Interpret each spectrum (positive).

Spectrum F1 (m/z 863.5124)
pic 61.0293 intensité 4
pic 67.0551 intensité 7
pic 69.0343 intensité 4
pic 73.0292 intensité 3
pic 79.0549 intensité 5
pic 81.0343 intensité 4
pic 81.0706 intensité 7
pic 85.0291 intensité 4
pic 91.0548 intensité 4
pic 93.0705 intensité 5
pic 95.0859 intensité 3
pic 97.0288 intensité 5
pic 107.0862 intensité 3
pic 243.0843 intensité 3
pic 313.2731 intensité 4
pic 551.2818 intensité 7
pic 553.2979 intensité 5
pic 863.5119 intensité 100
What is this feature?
Fragments with one fitting formula: 107.0862 C8H11+, 97.0288 C5H5O2+, 95.0859 C7H11+, 93.0705 C7H9+, 91.0548 C7H7+, 85.0291 C4H5O2+, 79.0549 C6H7+. Possible markers: 91.0548 (benzyl or tropylium). Energy setting: 27.5.

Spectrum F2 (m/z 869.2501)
pic 67.0551 intensité 5 (C5H7+)
pic 69.0707 intensité 9 (C5H9+)
pic 79.0549 intensité 11 (C6H7+)
pic 97.0653 intensité 100 (C6H9O+)
pic 111.0444 intensité 9 (C6H7O2+)
pic 135.0443 intensité 7 (C8H7O2+)
pic 145.0285 intensité 7 (C9H5O2+)
pic 161.0235 intensité 14 (C9H5O3+)
pic 163.0391 intensité 62 (C9H7O3+)
pic 173.0235 intensité 27
pic 215.0703 intensité 48 (C13H11O3+)
pic 219.1019 intensité 7 (C13H15O3+)
pic 259.0966 intensité 100 (C15H15O4+)
pic 303.0500 intensité 26 (C15H11O7+)
pic 313.1071 intensité 9 (C18H17O5+)
pic 369.1335 intensité 6 (C21H21O6+)
pic 387.1440 intensité 57 (C21H23O7+)
pic 405.1544 intensité 31 (C21H25O8+)
Best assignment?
Best ion formula, uncertain: C42H45O20+. Energy setting: 27.5.

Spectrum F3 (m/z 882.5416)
pic 67.0550 intensité 13 (C5H7+)
pic 71.0863 intensité 16 (C5H11+)
pic 79.0549 intensité 8 (C6H7+)
pic 81.0342 intensité 25 (C5H5O+)
pic 81.0705 intensité 17 (C6H9+)
pic 83.0862 intensité 15 (C6H11+)
pic 85.0290 intensité 17 (C4H5O2+)
pic 85.1018 intensité 10 (C6H13+)
pic 91.0548 intensité 12 (C7H7+)
pic 95.0497 intensité 11 (C6H7O+)
pic 95.0861 intensité 15 (C7H11+)
pic 193.1224 intensité 19 (C12H17O2+)
pic 211.1328 intensité 21 (C12H19O3+)
pic 267.1591 intensité 11 (C15H23O4+)
pic 285.1696 intensité 32 (C15H25O5+)
pic 313.2735 intensité 63 (C19H37O3+)
pic 505.3890 intensité 18 (C31H53O5+)
pic 523.3993 intensité 100 (C31H55O6+)
What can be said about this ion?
C43H80NO17+; most likely C43H76O17 as [M+NH4]+. No structure assigned. Energy setting: 27.5.

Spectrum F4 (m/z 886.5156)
pic 67.0551 intensité 51 (C5H7+)
pic 69.0707 intensité 23 (C5H9+)
pic 79.0549 intensité 25 (C6H7+)
pic 81.0706 intensité 29 (C6H9+)
pic 83.0862 intensité 14 (C6H11+)
pic 91.0548 intensité 20 (C7H7+)
pic 93.0705 intensité 19 (C7H9+)
pic 95.0861 intensité 13 (C7H11+)
pic 97.1018 intensité 17 (C7H13+)
pic 107.0860 intensité 16 (C8H11+)
pic 109.1016 intensité 36 (C8H13+)
pic 125.0964 intensité 14 (C8H13O+)
pic 223.1331 intensité 14 (C13H19O3+)
pic 229.1436 intensité 27 (C12H21O4+)
pic 291.1954 intensité 100 (C18H27O3+)
pic 365.2325 intensité 37 (C21H33O5+)
pic 519.3321 intensité 29 (C30H47O7+)
pic 689.4265 intensité 15 (C39H61O10+)
Which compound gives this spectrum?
C45H76NO16+; most likely C45H72O16 as [M+NH4]+. No structure assigned. Energy setting: 27.5.

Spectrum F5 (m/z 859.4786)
pic 61.0293 intensité 3 (C2H5O2+)
pic 67.0550 intensité 8 (C5H7+)
pic 69.0343 intensité 3 (C4H5O+)
pic 69.0708 intensité 4 (C5H9+)
pic 79.0549 intensité 5 (C6H7+)
pic 81.0706 intensité 8 (C6H9+)
pic 85.0291 intensité 4 (C4H5O2+)
pic 91.0548 intensité 5 (C7H7+)
pic 93.0704 intensité 6 (C7H9+)
pic 95.0861 intensité 4 (C7H11+)
pic 97.0290 intensité 3 (C5H5O2+)
pic 105.0705 intensité 4 (C8H9+)
pic 107.0861 intensité 3 (C8H11+)
pic 243.0840 intensité 4 (C9H16NaO6+)
pic 517.3898 intensité 4 (C32H53O5+)
pic 549.2679 intensité 6 (C27H42NaO10+)
pic 551.2828 intensité 6 (C27H44NaO10+)
pic 859.4810 intensité 100 (C45H72NaO14+ (precursor))
Which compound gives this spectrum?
Best ion formula, uncertain: C45H72NaO14+. Energy setting: 27.5.

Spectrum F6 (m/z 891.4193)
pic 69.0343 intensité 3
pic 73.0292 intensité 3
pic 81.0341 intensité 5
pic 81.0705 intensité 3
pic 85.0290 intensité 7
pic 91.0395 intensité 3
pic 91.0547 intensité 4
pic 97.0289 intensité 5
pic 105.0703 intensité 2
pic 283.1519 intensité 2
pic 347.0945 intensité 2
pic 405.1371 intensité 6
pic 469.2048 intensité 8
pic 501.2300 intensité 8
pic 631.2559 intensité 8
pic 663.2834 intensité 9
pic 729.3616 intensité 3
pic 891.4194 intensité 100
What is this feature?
Fragments with one fitting formula: 105.0703 C8H9+, 97.0289 C5H5O2+, 91.0547 C7H7+, 91.0395 C3H7O3+, 85.0290 C4H5O2+, 81.0705 C6H9+, 81.0341 C5H5O+. Possible markers: 91.0547 (benzyl or tropylium). Energy setting: 27.5.

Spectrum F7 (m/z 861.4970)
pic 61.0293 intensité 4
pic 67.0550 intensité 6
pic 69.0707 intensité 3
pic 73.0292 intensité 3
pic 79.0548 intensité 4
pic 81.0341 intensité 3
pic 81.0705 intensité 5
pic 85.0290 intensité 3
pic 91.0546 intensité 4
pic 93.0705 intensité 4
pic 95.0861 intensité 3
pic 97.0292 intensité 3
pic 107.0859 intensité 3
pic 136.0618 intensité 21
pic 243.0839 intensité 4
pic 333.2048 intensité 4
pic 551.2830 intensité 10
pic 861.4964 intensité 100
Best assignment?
Fragments with one fitting formula: 136.0618 C5H6N5+, 107.0859 C8H11+, 95.0861 C7H11+, 93.0705 C7H9+, 91.0546 C7H7+, 85.0290 C4H5O2+, 81.0705 C6H9+, 81.0341 C5H5O+, 79.0548 C6H7+. Possible markers: 136.0618 (protonated adenine), 91.0546 (benzyl or tropylium). Energy setting: 27.5.

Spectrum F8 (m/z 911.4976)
pic 67.0551 intensité 2 (C5H7+)
pic 69.0344 intensité 3 (C4H5O+)
pic 73.0293 intensité 4 (C3H5O2+)
pic 79.0550 intensité 2 (C6H7+)
pic 81.0343 intensité 2 (C5H5O+)
pic 81.0706 intensité 2 (C6H9+)
pic 85.0291 intensité 5 (C4H5O2+)
pic 91.0396 intensité 4 (C3H7O3+)
pic 95.0862 intensité 2 (C7H11+)
pic 97.0289 intensité 5 (C5H5O2+)
pic 101.0238 intensité 2 (C4H5O3+)
pic 347.0944 intensité 2
pic 405.1374 intensité 5 (C15H26NaO11+)
pic 467.1890 intensité 8 (C21H32NaO10+)
pic 523.3231 intensité 4
pic 629.2418 intensité 7 (C27H42NaO15+)
pic 685.3771 intensité 4 (C33H58NaO13+)
pic 911.4971 intensité 100 (C45H76NaO17+ (precursor))
Best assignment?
C45H76NaO17+; most likely C45H76O17 as [M+Na]+. No structure assigned. Energy setting: 27.5.

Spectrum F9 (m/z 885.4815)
pic 69.0343 intensité 3 (C4H5O+)
pic 73.0292 intensité 3 (C3H5O2+)
pic 85.0290 intensité 5 (C4H5O2+)
pic 91.0396 intensité 3 (C3H7O3+)
pic 95.0860 intensité 2 (C7H11+)
pic 97.0289 intensité 5 (C5H5O2+)
pic 135.1170 intensité 2 (C10H15+)
pic 163.1119 intensité 3 (C11H15O+)
pic 227.1274 intensité 2 (C12H19O4+)
pic 249.1101 intensité 5 (C12H18NaO4+)
pic 347.0946 intensité 2
pic 405.1366 intensité 6 (C15H26NaO11+)
pic 467.1891 intensité 10 (C21H32NaO10+)
pic 497.3084 intensité 6 (C25H46NaO8+)
pic 629.2411 intensité 8 (C27H42NaO15+)
pic 659.3625 intensité 5 (C31H56NaO13+)
pic 723.4288 intensité 4 (C37H64NaO12+)
pic 885.4811 intensité 100 (C43H74NaO17+ (precursor))
Identity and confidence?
C43H74NaO17+; most likely C43H74O17 as [M+Na]+. No structure assigned. Energy setting: 27.5.

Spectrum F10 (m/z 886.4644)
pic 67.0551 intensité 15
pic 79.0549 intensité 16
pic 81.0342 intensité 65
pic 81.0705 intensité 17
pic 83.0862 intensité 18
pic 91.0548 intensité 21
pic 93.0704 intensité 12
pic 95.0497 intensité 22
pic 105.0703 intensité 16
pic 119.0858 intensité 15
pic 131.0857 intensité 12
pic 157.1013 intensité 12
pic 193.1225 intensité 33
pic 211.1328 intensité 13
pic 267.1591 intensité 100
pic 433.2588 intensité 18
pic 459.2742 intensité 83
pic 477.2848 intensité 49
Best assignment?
Fragments with one fitting formula: 157.1013 C12H13+, 131.0857 C10H11+, 119.0858 C9H11+, 105.0703 C8H9+, 95.0497 C6H7O+, 93.0704 C7H9+, 91.0548 C7H7+, 83.0862 C6H11+, 81.0705 C6H9+, 81.0342 C5H5O+. Possible markers: 91.0548 (benzyl or tropylium). Energy setting: 27.5.

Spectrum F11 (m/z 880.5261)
pic 61.0293 intensité 7 (C2H5O2+)
pic 67.0551 intensité 8 (C5H7+)
pic 71.0863 intensité 11 (C5H11+)
pic 79.0549 intensité 8 (C6H7+)
pic 81.0706 intensité 12 (C6H9+)
pic 83.0862 intensité 9 (C6H11+)
pic 85.0291 intensité 10 (C4H5O2+)
pic 85.1019 intensité 8 (C6H13+)
pic 91.0395 intensité 6 (C3H7O3+)
pic 93.0705 intensité 9 (C7H9+)
pic 95.0861 intensité 11 (C7H11+)
pic 107.0859 intensité 6 (C8H11+)
pic 135.1169 intensité 6 (C10H15+)
pic 145.1012 intensité 8 (C11H13+)
pic 163.1119 intensité 13 (C11H15O+)
pic 283.1540 intensité 100 (C15H23O5+)
pic 313.2737 intensité 71 (C19H37O3+)
pic 521.3840 intensité 53 (C31H53O6+)
Annotation?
C43H78NO17+; most likely C43H74O17 as [M+NH4]+. No structure assigned. Energy setting: 27.5.

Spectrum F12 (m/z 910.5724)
pic 67.0550 intensité 12 (C5H7+)
pic 71.0863 intensité 12 (C5H11+)
pic 79.0549 intensité 10 (C6H7+)
pic 81.0342 intensité 31 (C5H5O+)
pic 81.0705 intensité 18 (C6H9+)
pic 83.0861 intensité 16 (C6H11+)
pic 85.0290 intensité 18 (C4H5O2+)
pic 91.0548 intensité 15 (C7H7+)
pic 95.0497 intensité 11 (C6H7O+)
pic 95.0860 intensité 13 (C7H11+)
pic 105.0702 intensité 10 (C8H9+)
pic 193.1223 intensité 23 (C12H17O2+)
pic 211.1328 intensité 38 (C12H19O3+)
pic 267.1590 intensité 15 (C15H23O4+)
pic 285.1694 intensité 55 (C15H25O5+)
pic 341.3049 intensité 53 (C21H41O3+)
pic 533.4203 intensité 13 (C33H57O5+)
pic 551.4305 intensité 100 (C33H59O6+)
Which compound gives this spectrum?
C45H84NO17+; most likely C45H80O17 as [M+NH4]+. No structure assigned. Energy setting: 27.5.

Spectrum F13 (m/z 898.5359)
pic 67.0550 intensité 26 (C5H7+)
pic 71.0863 intensité 25 (C5H11+)
pic 79.0549 intensité 22 (C6H7+)
pic 81.0342 intensité 19 (C5H5O+)
pic 81.0705 intensité 30 (C6H9+)
pic 85.0291 intensité 21 (C4H5O2+)
pic 85.1018 intensité 17 (C6H13+)
pic 93.0704 intensité 26 (C7H9+)
pic 95.0860 intensité 30 (C7H11+)
pic 135.1170 intensité 19 (C10H15+)
pic 145.1012 intensité 20 (C11H13+)
pic 163.1118 intensité 35 (C11H15O+)
pic 209.1173 intensité 30 (C12H17O3+)
pic 283.1538 intensité 73 (C15H23O5+)
pic 301.1645 intensité 62 (C15H25O6+)
pic 313.2735 intensité 100 (C19H37O3+)
pic 521.3837 intensité 94 (C31H53O6+)
pic 539.3940 intensité 94 (C31H55O7+)
Best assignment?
Best ion formula, uncertain: C43H80NO18+. Energy setting: 27.5.

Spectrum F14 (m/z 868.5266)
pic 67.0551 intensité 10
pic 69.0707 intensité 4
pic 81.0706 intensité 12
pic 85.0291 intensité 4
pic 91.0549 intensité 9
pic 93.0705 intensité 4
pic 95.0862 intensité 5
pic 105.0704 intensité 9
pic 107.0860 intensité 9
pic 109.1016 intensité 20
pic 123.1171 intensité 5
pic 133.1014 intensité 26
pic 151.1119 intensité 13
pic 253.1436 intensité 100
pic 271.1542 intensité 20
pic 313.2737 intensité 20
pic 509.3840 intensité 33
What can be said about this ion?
Fragments with one fitting formula: 151.1119 C10H15O+, 133.1014 C10H13+, 109.1016 C8H13+, 107.0860 C8H11+, 105.0704 C8H9+, 91.0549 C7H7+. Energy setting: 27.5.

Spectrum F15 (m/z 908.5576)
pic 67.0551 intensité 9 (C5H7+)
pic 71.0863 intensité 13 (C5H11+)
pic 79.0549 intensité 9 (C6H7+)
pic 81.0706 intensité 12 (C6H9+)
pic 83.0862 intensité 8 (C6H11+)
pic 85.0291 intensité 10 (C4H5O2+)
pic 85.1018 intensité 8 (C6H13+)
pic 91.0396 intensité 6 (C3H7O3+)
pic 91.0548 intensité 6 (C7H7+)
pic 93.0705 intensité 12 (C7H9+)
pic 95.0861 intensité 12 (C7H11+)
pic 97.0290 intensité 7 (C5H5O2+)
pic 135.1170 intensité 6 (C10H15+)
pic 145.1013 intensité 9 (C11H13+)
pic 163.1119 intensité 13 (C11H15O+)
pic 283.1540 intensité 100 (C15H23O5+)
pic 341.3051 intensité 71 (C21H41O3+)
pic 549.4152 intensité 52 (C33H57O6+)
Which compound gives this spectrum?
C45H82NO17+; most likely C45H78O17 as [M+NH4]+. No structure assigned. Energy setting: 27.5.

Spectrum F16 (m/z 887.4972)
pic 67.0551 intensité 2 (C5H7+)
pic 69.0343 intensité 4 (C4H5O+)
pic 73.0292 intensité 4 (C3H5O2+)
pic 81.0342 intensité 3 (C5H5O+)
pic 81.0706 intensité 2 (C6H9+)
pic 85.0290 intensité 6 (C4H5O2+)
pic 91.0396 intensité 4 (C3H7O3+)
pic 97.0289 intensité 6 (C5H5O2+)
pic 101.0238 intensité 2 (C4H5O3+)
pic 127.0393 intensité 2 (C6H7O3+)
pic 347.0948 intensité 3 (C12H20NaO10+)
pic 405.1367 intensité 6 (C15H26NaO11+)
pic 469.2047 intensité 9 (C21H34NaO10+)
pic 497.3086 intensité 5 (C25H46NaO8+)
pic 631.2571 intensité 8 (C27H44NaO15+)
pic 659.3607 intensité 5
pic 725.4457 intensité 2 (C37H66NaO12+)
pic 887.4971 intensité 100 (C43H76NaO17+ (precursor))
What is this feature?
C43H76NaO17+; most likely C43H76O17 as [M+Na]+. No structure assigned. Energy setting: 27.5.

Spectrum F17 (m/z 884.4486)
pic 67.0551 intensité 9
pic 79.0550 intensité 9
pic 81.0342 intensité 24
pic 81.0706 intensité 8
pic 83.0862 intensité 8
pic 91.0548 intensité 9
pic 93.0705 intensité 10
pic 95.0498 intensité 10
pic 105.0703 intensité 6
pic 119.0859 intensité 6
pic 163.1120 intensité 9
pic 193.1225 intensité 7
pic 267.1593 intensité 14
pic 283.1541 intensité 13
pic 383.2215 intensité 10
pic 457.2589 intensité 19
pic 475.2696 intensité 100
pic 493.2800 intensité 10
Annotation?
Fragments with one fitting formula: 163.1120 C11H15O+, 119.0859 C9H11+, 105.0703 C8H9+, 95.0498 C6H7O+, 93.0705 C7H9+, 91.0548 C7H7+. Energy setting: 27.5.

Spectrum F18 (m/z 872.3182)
pic 91.0548 intensité 44 (C7H7+)
pic 119.0495 intensité 42 (C8H7O+)
pic 147.0441 intensité 80 (C9H7O2+)
pic 161.0598 intensité 36 (C10H9O2+)
pic 175.0391 intensité 85 (C10H7O3+)
pic 189.0548 intensité 45 (C11H9O3+)
pic 189.0909 intensité 27 (C12H13O2+)
pic 203.0703 intensité 40 (C12H11O3+)
pic 207.0652 intensité 58 (C11H11O4+)
pic 213.0909 intensité 26 (C14H13O2+)
pic 225.0752 intensité 88
pic 241.0859 intensité 40 (C15H13O3+)
pic 259.0964 intensité 100 (C15H15O4+)
pic 405.1331 intensité 54 (C24H21O6+)
pic 451.1386 intensité 29 (C25H23O8+)
pic 465.1548 intensité 34 (C26H25O8+)
pic 483.1653 intensité 56 (C26H27O9+)
pic 579.1852 intensité 32
Best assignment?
Best ion formula, uncertain: C39H54NO21+. Energy setting: 27.5.

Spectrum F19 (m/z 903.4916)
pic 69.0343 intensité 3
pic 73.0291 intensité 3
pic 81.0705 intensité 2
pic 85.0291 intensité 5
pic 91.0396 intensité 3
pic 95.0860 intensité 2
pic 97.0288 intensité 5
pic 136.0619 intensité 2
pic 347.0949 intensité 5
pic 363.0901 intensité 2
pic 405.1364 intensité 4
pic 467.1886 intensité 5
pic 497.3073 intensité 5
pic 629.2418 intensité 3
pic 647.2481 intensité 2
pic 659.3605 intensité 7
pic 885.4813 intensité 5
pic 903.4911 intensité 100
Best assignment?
Losses from the precursor: H2O to 885.4813. Fragments with one fitting formula: 136.0619 C5H6N5+, 97.0288 C5H5O2+, 95.0860 C7H11+, 91.0396 C3H7O3+, 85.0291 C4H5O2+, 81.0705 C6H9+. Possible markers: 136.0619 (protonated adenine). Energy setting: 27.5.

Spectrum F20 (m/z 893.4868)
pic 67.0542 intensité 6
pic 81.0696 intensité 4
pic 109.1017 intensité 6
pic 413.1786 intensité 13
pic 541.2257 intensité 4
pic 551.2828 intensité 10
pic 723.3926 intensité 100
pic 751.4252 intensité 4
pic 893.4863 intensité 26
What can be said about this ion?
Fragments with one fitting formula: 109.1017 C8H13+, 67.0542 C5H7+. Energy setting: 27.5.

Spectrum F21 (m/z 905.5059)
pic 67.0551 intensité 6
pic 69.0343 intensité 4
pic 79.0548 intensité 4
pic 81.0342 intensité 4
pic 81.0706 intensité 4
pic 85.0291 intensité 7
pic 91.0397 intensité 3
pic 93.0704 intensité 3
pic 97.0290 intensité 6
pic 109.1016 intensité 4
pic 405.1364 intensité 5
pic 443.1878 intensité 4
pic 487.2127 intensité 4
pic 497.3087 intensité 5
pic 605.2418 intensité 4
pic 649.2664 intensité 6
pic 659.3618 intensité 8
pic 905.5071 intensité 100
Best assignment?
Fragments with one fitting formula: 109.1016 C8H13+, 97.0290 C5H5O2+, 93.0704 C7H9+, 91.0397 C3H7O3+, 85.0291 C4H5O2+, 79.0548 C6H7+. Energy setting: 27.5.

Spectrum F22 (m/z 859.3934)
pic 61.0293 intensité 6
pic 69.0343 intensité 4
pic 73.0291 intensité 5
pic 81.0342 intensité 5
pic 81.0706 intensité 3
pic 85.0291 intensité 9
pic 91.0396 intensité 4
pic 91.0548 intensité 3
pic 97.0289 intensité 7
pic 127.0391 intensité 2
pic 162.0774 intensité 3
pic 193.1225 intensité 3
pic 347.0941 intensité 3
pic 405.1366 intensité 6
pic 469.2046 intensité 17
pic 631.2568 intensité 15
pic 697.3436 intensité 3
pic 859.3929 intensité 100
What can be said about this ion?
Losses from the precursor: C6H10O5 to 697.3436. Fragments with one fitting formula: 162.0774 C7H8N5+, 127.0391 C6H7O3+, 97.0289 C5H5O2+, 91.0548 C7H7+, 91.0396 C3H7O3+, 85.0291 C4H5O2+, 81.0342 C5H5O+. Possible markers: 91.0548 (benzyl or tropylium). Energy setting: 27.5.

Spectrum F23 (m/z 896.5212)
pic 67.0551 intensité 10 (C5H7+)
pic 71.0863 intensité 15 (C5H11+)
pic 81.0706 intensité 14 (C6H9+)
pic 83.0862 intensité 11 (C6H11+)
pic 85.0291 intensité 9 (C4H5O2+)
pic 85.1018 intensité 10 (C6H13+)
pic 91.0548 intensité 11 (C7H7+)
pic 93.0705 intensité 8 (C7H9+)
pic 95.0861 intensité 12 (C7H11+)
pic 99.0081 intensité 10 (C4H3O3+)
pic 105.0703 intensité 8 (C8H9+)
pic 109.1016 intensité 9 (C8H13+)
pic 133.1013 intensité 23 (C10H13+)
pic 151.1118 intensité 8 (C10H15O+)
pic 161.0961 intensité 14 (C11H13O+)
pic 299.1489 intensité 100 (C15H23O6+)
pic 313.2736 intensité 79 (C19H37O3+)
pic 537.3788 intensité 52 (C31H53O7+)
Annotation?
C43H78NO18+; most likely C43H74O18 as [M+NH4]+. No structure assigned. Energy setting: 27.5.

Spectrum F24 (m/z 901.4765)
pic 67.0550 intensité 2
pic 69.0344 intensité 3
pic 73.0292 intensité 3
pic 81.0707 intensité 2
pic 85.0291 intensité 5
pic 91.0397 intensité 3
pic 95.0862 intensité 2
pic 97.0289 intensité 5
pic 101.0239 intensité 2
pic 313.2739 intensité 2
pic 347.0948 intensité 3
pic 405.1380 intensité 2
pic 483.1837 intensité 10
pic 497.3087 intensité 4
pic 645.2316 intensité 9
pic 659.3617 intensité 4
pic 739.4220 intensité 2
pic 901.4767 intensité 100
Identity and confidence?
Fragments with one fitting formula: 101.0239 C4H5O3+, 97.0289 C5H5O2+, 95.0862 C7H11+, 91.0397 C3H7O3+, 85.0291 C4H5O2+. Energy setting: 27.5.

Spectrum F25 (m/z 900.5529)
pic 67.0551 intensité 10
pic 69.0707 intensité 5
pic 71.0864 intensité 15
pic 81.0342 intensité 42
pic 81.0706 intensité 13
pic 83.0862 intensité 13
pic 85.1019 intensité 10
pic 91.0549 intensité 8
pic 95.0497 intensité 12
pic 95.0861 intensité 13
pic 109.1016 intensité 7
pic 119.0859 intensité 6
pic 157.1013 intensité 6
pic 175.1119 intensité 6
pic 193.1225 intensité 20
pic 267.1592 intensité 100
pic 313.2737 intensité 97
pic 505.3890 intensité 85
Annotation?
Fragments with one fitting formula: 157.1013 C12H13+, 119.0859 C9H11+, 109.1016 C8H13+, 95.0861 C7H11+, 95.0497 C6H7O+, 91.0549 C7H7+, 85.1019 C6H13+, 81.0706 C6H9+. Energy setting: 27.5.

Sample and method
Organism listed for the study: Gardenia jasminoides
Mass spectrometer: Q Exactive
Dataset: Reference metabolome of Gardenia jasminoides, several tissues, redundant spectra removed
